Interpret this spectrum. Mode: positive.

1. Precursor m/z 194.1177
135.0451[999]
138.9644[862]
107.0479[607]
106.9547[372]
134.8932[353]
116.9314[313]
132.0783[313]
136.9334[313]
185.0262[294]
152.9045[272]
Neutral losses: C3H9N to 135.0451. Tentative composition C11H16NO2+. This scan alone may not settle the call. Some main peaks are unassigned, so the spectrum may be mixed. The spectrum may be mixed. RT 22.8 min. Collision energy 15.

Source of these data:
Instrument: Waters SYNAPT G2-S
